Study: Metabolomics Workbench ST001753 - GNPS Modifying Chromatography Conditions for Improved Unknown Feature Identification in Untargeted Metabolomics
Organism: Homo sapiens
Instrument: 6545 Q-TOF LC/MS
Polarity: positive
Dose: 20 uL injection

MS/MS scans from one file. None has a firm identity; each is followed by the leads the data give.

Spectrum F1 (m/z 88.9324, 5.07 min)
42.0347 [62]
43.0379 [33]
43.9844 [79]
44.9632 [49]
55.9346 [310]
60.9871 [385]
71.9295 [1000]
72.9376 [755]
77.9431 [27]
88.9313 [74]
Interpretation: Likely inorganic or metal-containing ion. Estimated probability 0.80.

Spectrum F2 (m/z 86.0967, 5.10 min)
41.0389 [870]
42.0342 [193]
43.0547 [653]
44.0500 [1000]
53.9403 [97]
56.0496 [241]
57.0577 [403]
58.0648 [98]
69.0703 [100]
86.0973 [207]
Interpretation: Likely formula C5H11N ([M+H]+, ion C5H12N+). Estimated probability 0.86.
Ranked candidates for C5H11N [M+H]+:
- 0.05 1-propylaziridine, CCCN1CC1
- 0.05 3-methylbutan-1-imine, CC(C)CC=N
- 0.04 pentan-2-imine, CCCC(C)=N
- 0.86 not listed
Peaks:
- 41.0389: C3H5+ (loss of C2H7N)
- 42.0342: C2H4N+ (loss of C3H8)
- 43.0547: C3H7+ (loss of C2H5N)
- 44.0500: C2H6N+ (loss of C3H6)
- 56.0496: C3H6N+ (loss of C2H6)
- 58.0648: C3H8N+ (loss of C2H4)
- 69.0703: C5H9+ (loss of NH3)
- 86.0973: C5H12N+ (precursor)

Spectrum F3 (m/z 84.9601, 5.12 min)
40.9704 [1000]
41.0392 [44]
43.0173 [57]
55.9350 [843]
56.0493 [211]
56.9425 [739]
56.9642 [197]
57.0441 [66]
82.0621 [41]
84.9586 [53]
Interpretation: Likely inorganic or metal-containing ion. Estimated probability 0.80.

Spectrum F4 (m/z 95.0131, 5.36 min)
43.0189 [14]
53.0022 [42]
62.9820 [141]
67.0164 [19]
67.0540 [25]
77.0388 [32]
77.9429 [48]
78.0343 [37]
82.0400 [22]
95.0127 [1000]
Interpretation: Ion formula probably C5H3O2+. A better scan would help confirm this.

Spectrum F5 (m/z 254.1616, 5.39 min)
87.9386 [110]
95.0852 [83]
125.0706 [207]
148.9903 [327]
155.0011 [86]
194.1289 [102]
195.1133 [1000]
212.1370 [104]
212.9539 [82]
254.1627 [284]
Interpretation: Tentatively Verpacamide A, NC(N)=NCCCC1NC(=O)C2CCCN2C1=O or a related isomer (C11H19N5O2, [M+H]+). Estimated probability 0.50.
Ranked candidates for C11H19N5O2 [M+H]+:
- 0.40 Verpacamide A, NC(N)=NCCCC1NC(=O)C2CCCN2C1=O
- 0.04 8-amino-1,3-dipropyl-5,7-dihydro-4H-purine-2,6-dione, CCCN1C(=O)C2NC(N)=NC2N(CCC)C1=O
- 0.56 not listed
Peaks:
- 95.0852: C7H11+ (loss of C4H9N5O2)
- 125.0706: C6H9N2O+ (loss of C5H11N3O)
- 194.1289: C10H16N3O+ (loss of CH4N2O)
- 195.1133: C10H15N2O2+ (loss of CH5N3)
- 254.1627: C11H20N5O2+ (precursor)

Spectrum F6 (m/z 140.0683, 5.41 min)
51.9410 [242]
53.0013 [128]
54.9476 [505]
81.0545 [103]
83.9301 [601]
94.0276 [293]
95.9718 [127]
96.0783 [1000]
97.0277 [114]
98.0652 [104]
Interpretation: Ion formula probably C5H11NNaO2+. The call may need more than this one scan. Much of the strong signal is not assigned to this ion.

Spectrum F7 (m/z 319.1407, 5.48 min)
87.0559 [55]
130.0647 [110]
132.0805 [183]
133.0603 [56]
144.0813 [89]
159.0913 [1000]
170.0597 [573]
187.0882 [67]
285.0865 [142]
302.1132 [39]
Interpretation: [M+H]+ of C15H18N4O4; probably Trp-Asn, NC(=O)CC(NC(=O)C(N)Cc1c[nH]c2ccccc12)C(=O)O or a near isomer. Estimated probability 0.78.
Ranked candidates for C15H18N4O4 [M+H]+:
- 0.78 Trp-Asn, NC(=O)CC(NC(=O)C(N)Cc1c[nH]c2ccccc12)C(=O)O
- 0.22 not listed
Peaks:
- 87.0559: C3H7N2O+
- 130.0647: C9H8N+ (loss of C6H11N3O4)
- 132.0805: C9H10N+ (loss of C6H9N3O4)
- 133.0603: C4H9N2O3+ (loss of C11H10N2O)
- 144.0813: C10H10N+ (loss of C5H9N3O4)
- 159.0913: C10H11N2+ (loss of C5H8N2O4)
- 170.0597: C11H8NO+ (loss of C4H11N3O3)

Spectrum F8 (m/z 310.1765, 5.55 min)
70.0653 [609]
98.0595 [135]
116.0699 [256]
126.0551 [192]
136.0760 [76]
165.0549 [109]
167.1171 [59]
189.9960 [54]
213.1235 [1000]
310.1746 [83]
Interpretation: [M+H]+ of C15H23N3O4; probably Pro-Pro-Pro, O=C(O)C1CCCN1C(=O)C1CCCN1C(=O)C1CCCN1 or a near isomer. Estimated probability 0.77.
Ranked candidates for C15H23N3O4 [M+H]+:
- 0.77 Pro-Pro-Pro, O=C(O)C1CCCN1C(=O)C1CCCN1C(=O)C1CCCN1
- 0.23 not listed
Peaks:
- 70.0653: C4H8N+
- 98.0595: C5H8NO+
- 116.0699: C5H10NO2+ (loss of C10H14N2O2)
- 126.0551: C6H8NO2+ (loss of C9H16N2O2)
- 136.0760: C8H10NO+ (loss of C7H14N2O3)
- 165.0549: C9H9O3+ (loss of C6H15N3O)
- 167.1171: C9H15N2O+ (loss of C6H9NO3)
- 213.1235: C10H17N2O3+ (loss of C5H7NO)
- 310.1746: C15H24N3O4+ (precursor)

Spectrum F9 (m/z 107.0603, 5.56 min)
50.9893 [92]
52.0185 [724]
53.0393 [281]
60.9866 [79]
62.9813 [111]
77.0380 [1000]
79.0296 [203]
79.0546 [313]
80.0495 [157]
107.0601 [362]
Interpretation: Likely formula C6H6N2 ([M+H]+, ion C6H7N2+).

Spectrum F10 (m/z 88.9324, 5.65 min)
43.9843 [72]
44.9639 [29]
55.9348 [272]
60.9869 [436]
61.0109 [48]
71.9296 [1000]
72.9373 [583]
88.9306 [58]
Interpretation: Likely inorganic or metal-containing ion. Estimated probability 0.80.

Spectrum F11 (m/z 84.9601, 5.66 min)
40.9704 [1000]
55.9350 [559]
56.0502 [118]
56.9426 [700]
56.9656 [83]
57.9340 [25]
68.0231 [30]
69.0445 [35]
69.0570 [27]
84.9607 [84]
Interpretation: Likely inorganic or metal-containing ion. Estimated probability 0.80.

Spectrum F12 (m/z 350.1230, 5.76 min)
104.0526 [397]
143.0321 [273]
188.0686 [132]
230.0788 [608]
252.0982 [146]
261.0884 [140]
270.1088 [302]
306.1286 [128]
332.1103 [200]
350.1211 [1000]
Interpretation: Likely formula C15H21NO7 ([M+Na]+, ion C15H21NNaO7+). Estimated probability 0.74.
Peaks:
- 143.0321: C4H8NaO4+
- 188.0686: C9H11NNaO2+ (loss of C6H10O5)
- 230.0788: C11H13NNaO3+ (loss of C4H8O4)
- 270.1088: C14H17NNaO3+ (loss of CH4O4)
- 332.1103: C15H19NNaO6+ (loss of H2O)
- 350.1211: C15H21NNaO7+ (precursor)

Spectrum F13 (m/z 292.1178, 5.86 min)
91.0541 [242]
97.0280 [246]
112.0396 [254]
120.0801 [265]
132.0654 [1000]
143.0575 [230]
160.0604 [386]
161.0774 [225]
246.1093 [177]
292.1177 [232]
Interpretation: Candidate ion formulas, none certain: C15H18NO5+, score 0.84. The first would be C15H17NO5 as [M+H]+. Under C15H18NO5+: assigned ions: 160.0604 C6H10NO4+, 132.0654 C5H10NO3+, 120.0801 C8H10N+, 112.0396 C5H6NO2+, 97.0280 C5H5O2+, 91.0541 C7H7+. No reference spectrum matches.

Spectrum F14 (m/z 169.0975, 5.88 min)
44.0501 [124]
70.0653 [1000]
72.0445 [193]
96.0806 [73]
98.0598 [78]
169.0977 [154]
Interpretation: [M+H]+ of C8H12N2O2; best candidate, uncertain: Cyclo(-Ala-Pro), CC1N=C(O)C2CCCN2C1=O. Estimated probability 0.67.
Ranked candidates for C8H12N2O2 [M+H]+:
- 0.67 Cyclo(-Ala-Pro), CC1N=C(O)C2CCCN2C1=O
- 0.33 not listed
Peaks:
- 44.0501: C2H6N+ (loss of C6H7NO2)
- 70.0653: C4H8N+ (loss of C4H5NO2)
- 72.0445: C3H6NO+ (loss of C5H7NO)
- 96.0806: C6H10N+ (loss of C2H3NO2)
- 98.0598: C5H8NO+ (loss of C3H5NO)
- 169.0977: C8H13N2O2+ (precursor)

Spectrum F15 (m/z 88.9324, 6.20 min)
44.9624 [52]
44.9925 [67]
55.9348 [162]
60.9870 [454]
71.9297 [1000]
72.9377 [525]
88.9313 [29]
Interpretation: Likely inorganic or metal-containing ion. Estimated probability 0.80.

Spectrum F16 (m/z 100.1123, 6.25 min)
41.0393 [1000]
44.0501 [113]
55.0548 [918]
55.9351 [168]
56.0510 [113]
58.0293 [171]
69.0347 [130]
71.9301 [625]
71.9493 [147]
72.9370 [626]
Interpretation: Ion formula probably C6H14N+. The call may need more than this one scan. Estimated probability 0.62.
Peaks:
- 41.0393: C3H5+ (loss of C3H9N)
- 44.0501: C2H6N+ (loss of C4H8)
- 55.0548: C4H7+ (loss of C2H7N)

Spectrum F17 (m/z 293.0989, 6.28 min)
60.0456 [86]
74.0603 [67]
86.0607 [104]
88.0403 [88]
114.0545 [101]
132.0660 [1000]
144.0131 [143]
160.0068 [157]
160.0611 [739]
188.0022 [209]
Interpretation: [M+H]+ of C10H16N2O8; best candidate, uncertain: EDTA, O=C(O)CN(CCN(CC(=O)O)CC(=O)O)CC(=O)O. The call may need more than this one scan. Estimated probability 0.54.
Ranked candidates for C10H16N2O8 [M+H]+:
- 0.54 EDTA, O=C(O)CN(CCN(CC(=O)O)CC(=O)O)CC(=O)O
- 0.46 not listed
Peaks:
- 74.0603: C3H8NO+
- 86.0607: C4H8NO+
- 114.0545: C5H8NO2+ (loss of C5H9NO6)
- 132.0660: C5H10NO3+ (loss of C5H7NO5)
- 144.0131: CH6NO7+ (loss of C9H11NO)
- 160.0611: C6H10NO4+ (loss of C4H7NO4)

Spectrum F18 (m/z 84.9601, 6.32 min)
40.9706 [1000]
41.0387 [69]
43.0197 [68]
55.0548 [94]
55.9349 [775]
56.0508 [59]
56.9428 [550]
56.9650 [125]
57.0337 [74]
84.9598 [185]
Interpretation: Likely inorganic or metal-containing ion. Estimated probability 0.80.

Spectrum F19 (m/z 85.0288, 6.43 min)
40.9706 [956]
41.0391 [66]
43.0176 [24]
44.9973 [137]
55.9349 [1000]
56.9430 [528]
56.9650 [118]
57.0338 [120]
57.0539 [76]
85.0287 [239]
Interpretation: Mass differences fit CO to 57.0338. Small ions: 57.0338 C3H5O+, 41.0391 C3H5+. Formula: undetermined. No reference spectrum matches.

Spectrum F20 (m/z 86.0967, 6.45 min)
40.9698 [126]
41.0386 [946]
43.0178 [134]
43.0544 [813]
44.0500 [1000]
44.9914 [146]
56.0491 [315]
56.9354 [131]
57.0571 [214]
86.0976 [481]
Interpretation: Ion formula probably C5H12N+. Estimated probability 0.68.
Peaks:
- 41.0386: C3H5+ (loss of C2H7N)
- 43.0544: C3H7+ (loss of C2H5N)
- 44.0500: C2H6N+ (loss of C3H6)
- 56.0491: C3H6N+ (loss of C2H6)

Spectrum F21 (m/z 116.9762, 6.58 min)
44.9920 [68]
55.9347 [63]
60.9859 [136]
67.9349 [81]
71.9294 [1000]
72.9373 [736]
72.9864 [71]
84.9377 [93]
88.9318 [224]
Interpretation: Likely inorganic or metal-containing ion. Estimated probability 0.80.

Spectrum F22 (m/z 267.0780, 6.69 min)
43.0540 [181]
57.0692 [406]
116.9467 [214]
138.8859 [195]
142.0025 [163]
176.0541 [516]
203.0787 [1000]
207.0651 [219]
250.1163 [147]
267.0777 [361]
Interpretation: Ion formula probably C10H16N2NaO3S+. Estimated probability 0.62.
Peaks:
- 43.0540: C3H7+
- 57.0692: C4H9+
- 203.0787: C9H12N2NaO2+ (loss of CH4OS)
- 267.0777: C10H16N2NaO3S+ (precursor)

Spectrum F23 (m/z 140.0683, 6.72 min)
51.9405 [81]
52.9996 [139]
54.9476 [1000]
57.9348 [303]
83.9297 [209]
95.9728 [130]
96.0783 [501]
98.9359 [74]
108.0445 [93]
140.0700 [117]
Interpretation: Ion formula probably C5H11NNaO2+. The call may need more than this one scan. Much of the strong signal is not assigned to this ion.

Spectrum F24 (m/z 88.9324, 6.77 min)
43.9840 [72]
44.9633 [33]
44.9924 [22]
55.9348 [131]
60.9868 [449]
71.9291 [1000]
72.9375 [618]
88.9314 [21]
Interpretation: Likely inorganic or metal-containing ion. Estimated probability 0.80.

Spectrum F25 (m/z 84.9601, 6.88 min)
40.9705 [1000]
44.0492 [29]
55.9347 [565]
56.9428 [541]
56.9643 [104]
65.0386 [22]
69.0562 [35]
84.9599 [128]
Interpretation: Likely inorganic or metal-containing ion. Estimated probability 0.80.

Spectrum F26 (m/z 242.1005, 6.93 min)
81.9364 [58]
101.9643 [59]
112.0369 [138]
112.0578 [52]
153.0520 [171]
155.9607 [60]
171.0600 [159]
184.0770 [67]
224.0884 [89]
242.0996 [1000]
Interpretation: Mass differences fit H2O to 224.0884. Formula: undetermined. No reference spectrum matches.

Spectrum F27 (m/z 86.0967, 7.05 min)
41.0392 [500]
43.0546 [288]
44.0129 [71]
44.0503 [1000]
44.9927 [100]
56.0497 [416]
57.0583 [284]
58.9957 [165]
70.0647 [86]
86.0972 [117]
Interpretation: Ion formula probably C5H12N+. The call may need more than this one scan. Estimated probability 0.80.
Peaks:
- 41.0392: C3H5+ (loss of C2H7N)
- 43.0546: C3H7+ (loss of C2H5N)
- 44.0503: C2H6N+ (loss of C3H6)
- 56.0497: C3H6N+ (loss of C2H6)
- 70.0647: C4H8N+ (loss of CH4)
- 86.0972: C5H12N+ (precursor)

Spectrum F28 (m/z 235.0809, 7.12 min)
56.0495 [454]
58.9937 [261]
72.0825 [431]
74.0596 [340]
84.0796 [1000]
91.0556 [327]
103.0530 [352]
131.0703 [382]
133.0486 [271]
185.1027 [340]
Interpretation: Small ions: 131.0703 C6H11O3+, 74.0596 C3H8NO+, 56.0495 C3H6N+. Formula: undetermined. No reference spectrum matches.

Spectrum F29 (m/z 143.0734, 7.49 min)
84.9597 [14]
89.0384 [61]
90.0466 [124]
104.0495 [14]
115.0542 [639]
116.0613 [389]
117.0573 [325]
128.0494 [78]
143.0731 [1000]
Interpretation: Mass differences fit HCN to 116.0613. Small ions: 128.0494 C9H6N+, 115.0542 C9H7+, 89.0384 C7H5+. Formula: undetermined. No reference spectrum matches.

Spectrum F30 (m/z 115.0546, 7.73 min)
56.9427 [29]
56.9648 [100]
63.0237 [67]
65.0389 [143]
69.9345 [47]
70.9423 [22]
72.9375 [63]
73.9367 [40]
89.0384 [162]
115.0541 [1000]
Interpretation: Ion formula probably C9H7+. The call may need more than this one scan.

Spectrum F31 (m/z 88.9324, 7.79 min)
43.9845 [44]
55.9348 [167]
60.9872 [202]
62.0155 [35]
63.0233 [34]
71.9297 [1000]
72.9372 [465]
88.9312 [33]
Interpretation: Likely inorganic or metal-containing ion. Estimated probability 0.80.

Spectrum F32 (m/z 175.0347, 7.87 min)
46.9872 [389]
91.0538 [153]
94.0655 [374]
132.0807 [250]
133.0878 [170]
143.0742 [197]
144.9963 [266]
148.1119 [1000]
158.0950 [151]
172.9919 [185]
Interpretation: Small ions: 91.0538 C7H7+. Often a marker: 91.0538 (benzyl or tropylium); isomers are possible. Formula: undetermined. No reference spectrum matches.

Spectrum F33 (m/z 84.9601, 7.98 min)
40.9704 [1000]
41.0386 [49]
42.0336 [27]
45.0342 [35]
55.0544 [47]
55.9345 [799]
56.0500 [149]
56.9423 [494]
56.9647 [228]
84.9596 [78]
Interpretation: Likely inorganic or metal-containing ion. Estimated probability 0.80.

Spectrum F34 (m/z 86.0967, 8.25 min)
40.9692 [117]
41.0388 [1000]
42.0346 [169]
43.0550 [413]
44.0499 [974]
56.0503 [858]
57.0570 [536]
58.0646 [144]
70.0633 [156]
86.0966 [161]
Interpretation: Ion formula probably C5H12N+. The call may need more than this one scan. Estimated probability 0.78.
Peaks:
- 41.0388: C3H5+ (loss of C2H7N)
- 42.0346: C2H4N+ (loss of C3H8)
- 43.0550: C3H7+ (loss of C2H5N)
- 44.0499: C2H6N+ (loss of C3H6)
- 56.0503: C3H6N+ (loss of C2H6)
- 58.0646: C3H8N+ (loss of C2H4)
- 86.0966: C5H12N+ (precursor)
